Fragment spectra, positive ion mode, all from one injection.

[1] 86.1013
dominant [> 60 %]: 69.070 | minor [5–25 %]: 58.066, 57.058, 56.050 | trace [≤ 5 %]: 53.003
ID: Unknown. The spectrum may be mixed. Retention time: 1.8 min. Collision energy 32.

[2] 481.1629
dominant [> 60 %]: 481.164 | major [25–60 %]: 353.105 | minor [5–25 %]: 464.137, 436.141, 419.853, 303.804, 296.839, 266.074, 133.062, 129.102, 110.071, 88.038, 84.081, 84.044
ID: Mass differences fit NH3 to 464.137, CH3NO to 436.141. Low-mass fragments fit 129.102 C6H13N2O+, 110.071 C5H8N3+, 84.081 C5H10N+, 84.044 C4H6NO+. Possible markers: 110.071 (histidine immonium), 84.081 (lysine or pipecolate immonium), 84.044 (glutamate or glutamine fragment). Candidate ion formulas, none certain: C29H22N4NaO2+, score 0.18; C21H26N6NaO4S+, score 0.10. Retention time: 1.7 min. Collision energy 32.

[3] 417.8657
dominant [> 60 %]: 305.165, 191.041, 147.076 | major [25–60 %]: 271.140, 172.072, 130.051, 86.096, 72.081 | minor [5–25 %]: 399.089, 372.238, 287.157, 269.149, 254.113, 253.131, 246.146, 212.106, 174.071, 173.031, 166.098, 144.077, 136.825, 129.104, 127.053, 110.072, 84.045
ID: Low-mass fragments fit 172.072 C6H10N3O3+, 147.076 C5H11N2O3+, 144.077 C5H10N3O2+, 86.096 C5H12N+, 84.045 C4H6NO+, 72.081 C4H10N+. Possible markers: 86.096 (leucine or isoleucine immonium), 84.045 (glutamate or glutamine fragment). Retention time: 1.7 min. Collision energy 32.

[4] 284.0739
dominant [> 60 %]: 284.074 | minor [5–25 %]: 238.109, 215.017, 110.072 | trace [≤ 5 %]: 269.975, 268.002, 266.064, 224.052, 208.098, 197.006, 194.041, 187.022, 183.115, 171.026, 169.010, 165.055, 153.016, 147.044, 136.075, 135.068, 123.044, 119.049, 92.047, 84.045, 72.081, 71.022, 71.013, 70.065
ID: Likely formula C10H15NO7 ([M+Na]+, ion C10H15NNaO7+). Estimated probability 0.74. Retention time: 1.7 min. Collision energy 32.
Peak assignments: m/z 70.065 C4H8N+; m/z 71.013 C3H3O2+; m/z 72.081 C4H10N+; m/z 84.045 C4H6NO+; m/z 92.047 C4H7NNa+ (C6H8O7 lost); m/z 119.049 C8H7O+ (C2H8NNaO6 lost); m/z 123.044 C7H7O2+ (C3H8NNaO5 lost); m/z 136.075 C8H10NO+ (C2H5NaO6 lost); m/z 147.044 C9H7O2+ (CH8NNaO5 lost); m/z 153.016 C5H6NaO4+ (C5H9NO3 lost); m/z 165.055 C9H9O3+ (CH6NNaO4 lost); m/z 169.010 C5H6NaO5+ (C5H9NO2 lost); m/z 171.026 C5H8NaO5+ (C5H7NO2 lost); m/z 187.022 C5H8NaO6+ (C5H7NO lost); m/z 197.006 C6H6NaO6+ (C4H9NO lost); m/z 215.017 C6H8NaO7+ (C4H7N lost); m/z 224.052 C8H11NNaO5+ (C2H4O2 lost); m/z 266.064 C10H13NNaO6+ (H2O lost); m/z 284.074 C10H15NNaO7+ (precursor)

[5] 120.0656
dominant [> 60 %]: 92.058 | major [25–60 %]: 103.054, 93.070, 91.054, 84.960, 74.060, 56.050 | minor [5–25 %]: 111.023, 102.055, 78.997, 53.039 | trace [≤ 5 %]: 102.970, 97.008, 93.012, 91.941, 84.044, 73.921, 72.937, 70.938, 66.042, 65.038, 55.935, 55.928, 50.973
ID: Likely threonine, CC(O)C(N)C(=O)O (C4H9NO3, [M+H]+). Some main peaks are unassigned, so the spectrum may be mixed. The spectrum may be mixed. Retention time: 1.7 min. Collision energy 32.

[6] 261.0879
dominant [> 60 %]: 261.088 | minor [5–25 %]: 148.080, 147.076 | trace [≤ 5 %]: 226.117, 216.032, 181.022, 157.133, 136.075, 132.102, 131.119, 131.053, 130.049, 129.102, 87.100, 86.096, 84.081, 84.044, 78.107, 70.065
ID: Low-mass fragments fit 84.044 C4H6NO+, 70.065 C4H8N+. Possible markers: 84.044 (glutamate or glutamine fragment), 70.065 (proline immonium). Retention time: 1.8 min. Collision energy 32.

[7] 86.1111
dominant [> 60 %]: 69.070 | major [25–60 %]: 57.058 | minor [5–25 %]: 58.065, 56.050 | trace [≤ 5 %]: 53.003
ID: No annotation. The spectrum may be mixed. Retention time: 1.8 min. Collision energy 32.

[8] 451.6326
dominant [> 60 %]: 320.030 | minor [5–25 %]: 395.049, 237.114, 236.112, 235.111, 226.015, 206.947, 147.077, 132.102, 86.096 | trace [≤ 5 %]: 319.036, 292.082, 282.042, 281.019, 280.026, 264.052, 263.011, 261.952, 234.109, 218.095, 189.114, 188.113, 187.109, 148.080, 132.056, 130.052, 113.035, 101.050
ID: Low-mass fragments fit 147.077 C5H11N2O3+, 132.102 C6H14NO2+, 86.096 C5H12N+. Possible markers: 86.096 (leucine or isoleucine immonium). Retention time: 1.8 min. Collision energy 32.

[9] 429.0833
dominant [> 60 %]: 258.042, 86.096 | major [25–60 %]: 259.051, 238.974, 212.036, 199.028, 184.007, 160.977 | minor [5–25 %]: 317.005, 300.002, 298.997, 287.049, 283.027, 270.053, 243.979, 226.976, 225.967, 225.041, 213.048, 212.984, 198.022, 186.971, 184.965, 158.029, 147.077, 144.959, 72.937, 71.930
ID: Reads as iron adduct ion (FeC15H23N3O8+). Estimated probability 0.68. Retention time: 1.8 min. Collision energy 32.

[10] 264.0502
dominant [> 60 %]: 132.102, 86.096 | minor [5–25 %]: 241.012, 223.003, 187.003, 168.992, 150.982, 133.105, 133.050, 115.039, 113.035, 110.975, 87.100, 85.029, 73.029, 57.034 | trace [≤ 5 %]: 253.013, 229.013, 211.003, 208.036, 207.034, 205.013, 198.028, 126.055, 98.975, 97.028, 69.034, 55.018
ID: Low-mass fragments fit 115.039 C5H7O3+, 113.035 C4H5N2O2+, 85.029 C4H5O2+, 73.029 C3H5O2+, 57.034 C3H5O+. Retention time: 1.8 min. Collision energy 32.

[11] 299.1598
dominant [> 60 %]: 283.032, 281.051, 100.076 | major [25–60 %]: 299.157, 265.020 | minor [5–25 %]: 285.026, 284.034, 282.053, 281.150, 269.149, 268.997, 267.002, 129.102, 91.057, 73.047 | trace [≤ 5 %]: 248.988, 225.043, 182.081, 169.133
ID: Low-mass fragments fit 129.102 C6H13N2O+, 100.076 C5H10NO+. The spectrum may be mixed. Retention time: 1.6 min. Collision energy 32.

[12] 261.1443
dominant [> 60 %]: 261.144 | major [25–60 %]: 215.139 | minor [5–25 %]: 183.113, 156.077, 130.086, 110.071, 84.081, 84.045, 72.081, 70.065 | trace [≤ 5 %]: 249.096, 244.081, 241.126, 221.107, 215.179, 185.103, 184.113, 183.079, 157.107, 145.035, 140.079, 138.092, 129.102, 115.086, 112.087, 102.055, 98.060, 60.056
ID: Tentative composition C11H21N2O5+. Estimated probability 0.63. The spectrum may be mixed. Retention time: 1.7 min. Collision energy 32.
Peak assignments: m/z 70.065 C4H8N+ (C7H13NO5 lost); m/z 72.081 C4H10N+ (C7H11NO5 lost); m/z 84.045 C4H6NO+ (C7H15NO4 lost); m/z 84.081 C5H10N+ (C6H11NO5 lost); m/z 98.060 C5H8NO+ (C6H13NO4 lost); m/z 102.055 C4H8NO2+ (C7H13NO3 lost); m/z 115.086 C5H11N2O+ (C6H10O4 lost); m/z 129.102 C6H13N2O+ (C5H8O4 lost); m/z 130.086 C6H12NO2+ (C5H9NO3 lost); m/z 138.092 C8H12NO+ (C3H9NO4 lost); m/z 183.113 C9H15N2O2+ (C2H6O3 lost); m/z 215.139 C10H19N2O3+ (CH2O2 lost); m/z 261.144 C11H21N2O5+ (precursor)

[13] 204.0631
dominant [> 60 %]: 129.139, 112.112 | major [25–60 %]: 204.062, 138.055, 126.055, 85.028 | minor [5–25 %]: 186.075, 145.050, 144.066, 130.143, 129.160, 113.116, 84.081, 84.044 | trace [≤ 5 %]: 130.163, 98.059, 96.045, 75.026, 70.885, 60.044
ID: Composition C9H11NNaO3+; not identified further. This ion alone may not settle the call. Retention time: 1.6 min. Collision energy 32.

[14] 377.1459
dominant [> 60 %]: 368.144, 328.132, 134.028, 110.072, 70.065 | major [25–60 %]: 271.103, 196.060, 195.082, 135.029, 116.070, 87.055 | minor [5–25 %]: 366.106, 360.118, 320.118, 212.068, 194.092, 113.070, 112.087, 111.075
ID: Low-mass fragments fit 112.087 C5H10N3+, 110.072 C5H8N3+, 87.055 C3H7N2O+, 70.065 C4H8N+. Possible markers: 110.072 (histidine immonium), 70.065 (proline immonium). The spectrum may be mixed. Retention time: 1.7 min. Collision energy 32.

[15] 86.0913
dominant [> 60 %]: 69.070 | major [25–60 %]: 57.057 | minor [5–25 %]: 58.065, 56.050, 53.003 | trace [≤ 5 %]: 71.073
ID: No annotation. The spectrum may be mixed. Retention time: 1.8 min. Collision energy 32.

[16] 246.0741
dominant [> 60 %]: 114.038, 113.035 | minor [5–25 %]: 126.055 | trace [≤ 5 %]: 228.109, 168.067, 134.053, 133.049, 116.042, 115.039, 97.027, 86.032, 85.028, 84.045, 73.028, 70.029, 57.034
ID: Low-mass fragments fit 126.055 C6H8NO2+, 113.035 C4H5N2O2+. The spectrum may be mixed. Retention time: 1.8 min. Collision energy 32.

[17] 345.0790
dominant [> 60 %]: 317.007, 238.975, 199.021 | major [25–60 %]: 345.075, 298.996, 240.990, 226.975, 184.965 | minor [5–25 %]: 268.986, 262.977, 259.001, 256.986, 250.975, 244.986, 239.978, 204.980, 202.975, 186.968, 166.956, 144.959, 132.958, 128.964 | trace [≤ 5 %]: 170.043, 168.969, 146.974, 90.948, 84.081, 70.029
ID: Reads as iron adduct ion (FeC17H21O4+). Estimated probability 0.76. The spectrum may be mixed. Retention time: 1.7 min. Collision energy 32.

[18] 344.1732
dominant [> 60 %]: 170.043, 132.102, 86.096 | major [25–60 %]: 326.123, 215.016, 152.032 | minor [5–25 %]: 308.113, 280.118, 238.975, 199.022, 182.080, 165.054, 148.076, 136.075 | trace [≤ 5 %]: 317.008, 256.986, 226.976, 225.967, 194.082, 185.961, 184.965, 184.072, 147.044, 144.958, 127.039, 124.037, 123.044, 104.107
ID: Low-mass fragments fit 132.102 C6H14NO2+, 86.096 C5H12N+. The spectrum may be mixed. Retention time: 1.8 min. Collision energy 32.

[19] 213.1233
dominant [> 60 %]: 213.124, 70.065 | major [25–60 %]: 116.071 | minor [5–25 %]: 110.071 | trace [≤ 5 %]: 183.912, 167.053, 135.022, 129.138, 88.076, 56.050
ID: [M+H]+ of C10H16N2O3; a weak lead is Pro-Pro, O=C(O)C1CCCN1C(=O)C1CCCN1 or something close to it. Estimated probability 0.61. Retention time: 1.8 min. Collision energy 32.
Peak assignments: m/z 70.065 C4H8N+ (C6H9NO3 lost); m/z 116.071 C5H10NO2+ (C5H7NO lost); m/z 213.124 C10H17N2O3+ (precursor)
Candidates for C10H16N2O3 [M+H]+, with the chance of each: Pro-Pro, O=C(O)C1CCCN1C(=O)C1CCCN1, p=0.61; not listed, p=0.39

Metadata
Mass spectrometer: Thermo Q Exactive HF-X Orbitrap
Run type: pooled QC
Sample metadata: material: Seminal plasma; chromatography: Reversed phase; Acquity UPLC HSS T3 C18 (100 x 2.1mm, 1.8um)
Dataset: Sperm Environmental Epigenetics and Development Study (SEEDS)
